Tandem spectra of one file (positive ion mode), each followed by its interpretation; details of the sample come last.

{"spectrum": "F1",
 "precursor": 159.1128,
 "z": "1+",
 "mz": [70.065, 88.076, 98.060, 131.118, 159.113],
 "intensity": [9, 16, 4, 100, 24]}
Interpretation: [M+H]+ of C7H14N2O2, probably 4-(2-hydroxyethyl)piperazine-1-carbaldehyde, O=CN1CCN(CCO)CC1. Confidence 0.74. RT = 541 s Energy setting: 35.
Ranked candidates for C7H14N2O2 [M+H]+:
4-(2-hydroxyethyl)piperazine-1-carbaldehyde, O=CN1CCN(CCO)CC1, p=0.74
1-(2-hydroxyethyl)-3-methylpiperazin-2-one, CC1NCCN(CCO)C1=O, p=0.03
something else, p=0.23
Peaks:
159.113 precursor
131.118 C6H15N2O+ (loss of CO)
98.060 C5H8NO+ (loss of C2H7NO)
88.076 C4H10NO+ (loss of C3H5NO)
70.065 C4H8N+ (loss of C3H7NO2)

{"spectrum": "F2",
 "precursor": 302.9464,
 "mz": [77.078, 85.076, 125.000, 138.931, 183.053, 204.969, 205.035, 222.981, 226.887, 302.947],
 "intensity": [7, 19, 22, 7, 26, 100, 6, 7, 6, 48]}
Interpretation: Reads as inorganic or metal-containing ion. This scan alone may not settle the call. Confidence 0.78. RT = 541 s Energy setting: 35.

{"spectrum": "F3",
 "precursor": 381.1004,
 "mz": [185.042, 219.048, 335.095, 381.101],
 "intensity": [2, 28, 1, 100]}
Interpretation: [M+Na]+ of C12H22O12; a weak lead is Lactobionic acid, O=C(O)C(O)C(O)C(OC1OC(CO)C(O)C(O)C1O)C(O)CO or something close to it. Confidence 0.51. RT = 542 s Energy setting: 35.
Ranked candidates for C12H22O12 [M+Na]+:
Lactobionic acid, O=C(O)C(O)C(O)C(OC1OC(CO)C(O)C(O)C1O)C(O)CO, p=0.51
melibionic acid, O=C(O)C(O)C(O)C(O)C(O)COC1OC(CO)C(O)C(O)C1O, p=0.05
something else, p=0.44
Peaks:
381.101 precursor
335.095 C11H20NaO10+ (loss of CH2O2)
219.048 C6H12NaO7+
185.042 C6H10NaO5+

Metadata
Source: Homo sapiens
Acquired on: Thermo Orbitrap Fusion Lumos Tribrid
Material: pre-infusion CD19 CAR-T cells
Clinical group: leukemia
Method: HILIC positive mode
Run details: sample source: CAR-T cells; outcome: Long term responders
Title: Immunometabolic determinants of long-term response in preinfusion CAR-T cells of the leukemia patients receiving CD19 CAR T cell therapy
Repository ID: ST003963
